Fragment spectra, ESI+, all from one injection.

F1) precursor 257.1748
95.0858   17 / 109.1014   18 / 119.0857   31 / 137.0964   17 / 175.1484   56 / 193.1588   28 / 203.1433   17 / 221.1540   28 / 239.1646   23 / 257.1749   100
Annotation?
Precursor loses H2O to 239.1646, 2 H2O to 221.1540, 3 H2O to 203.1433, CH2O2 + H2O to 193.1588. A weak lead: FA 14:2;O2, C14H24O4, [M+H]+. Confidence 0.66. tR 9.2 min.

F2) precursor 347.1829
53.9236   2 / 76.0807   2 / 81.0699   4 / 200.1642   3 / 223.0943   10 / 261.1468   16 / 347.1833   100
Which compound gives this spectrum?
Tentative composition C18H28NaO5+. A better scan would help confirm this. Confidence 0.86. tR 9.2 min.
Structure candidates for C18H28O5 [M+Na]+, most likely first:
16% C=C1C(C)CC(O)C2(C)C1C(OC)C=C1C(OC)OC(OC)C12
84% other

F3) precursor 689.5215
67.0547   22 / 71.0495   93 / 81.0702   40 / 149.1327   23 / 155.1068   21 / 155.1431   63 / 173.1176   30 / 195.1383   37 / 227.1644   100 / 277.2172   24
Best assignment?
Fragment formulas: 227.1644 C13H23O3+, 155.1431 C10H19O+, 81.0702 C6H9+, 71.0495 C4H7O+. Tentative composition C38H73O10+. Confidence 0.75. tR 9.2 min.

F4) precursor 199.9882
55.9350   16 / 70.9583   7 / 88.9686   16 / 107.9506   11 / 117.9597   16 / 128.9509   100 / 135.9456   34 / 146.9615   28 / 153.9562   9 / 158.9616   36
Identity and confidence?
Reads as inorganic or metal-containing ion. Confidence 0.80. tR 9.3 min.

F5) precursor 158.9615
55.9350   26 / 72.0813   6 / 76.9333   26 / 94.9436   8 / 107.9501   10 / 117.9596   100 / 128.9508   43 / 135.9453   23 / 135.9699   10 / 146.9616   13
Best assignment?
Reads as inorganic or metal-containing ion. Confidence 0.80. tR 9.3 min.

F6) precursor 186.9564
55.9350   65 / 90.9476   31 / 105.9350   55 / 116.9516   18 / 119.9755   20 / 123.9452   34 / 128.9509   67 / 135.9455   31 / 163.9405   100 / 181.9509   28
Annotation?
Reads as inorganic or metal-containing ion. Confidence 0.80. tR 9.3 min.

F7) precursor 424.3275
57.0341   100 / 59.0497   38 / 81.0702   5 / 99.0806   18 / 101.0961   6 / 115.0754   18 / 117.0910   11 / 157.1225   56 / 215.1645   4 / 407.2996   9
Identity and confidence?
[M+NH4]+ of C21H42O7; a weak lead is C=CCOCC(C)OCC(C)OCC(C)OCC(C)OCC(C)OCC(C)O or something close to it. Confidence 0.51. tR 9.4 min.
Structure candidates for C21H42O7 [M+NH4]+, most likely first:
47% C=CCOCC(C)OCC(C)OCC(C)OCC(C)OCC(C)OCC(C)O
3% C=CCOC(C)COC(C)COC(C)COC(C)COC(C)COC(C)CO (in silico)
50% other

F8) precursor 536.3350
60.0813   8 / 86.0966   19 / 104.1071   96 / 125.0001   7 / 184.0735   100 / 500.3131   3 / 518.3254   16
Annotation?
Precursor loses H2O to 518.3254. A weak lead: LPC 18:2;O, C26H50NO8P, [M+H]+. Confidence 0.95. tR 9.4 min.

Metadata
Acquired on: Q Exactive
Study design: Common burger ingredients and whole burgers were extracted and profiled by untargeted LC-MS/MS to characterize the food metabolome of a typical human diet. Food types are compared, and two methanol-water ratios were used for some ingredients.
Material: Burger
Method: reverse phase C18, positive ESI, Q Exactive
Extract: methanol-water 1:1
Study: Burger ingredients common human diet
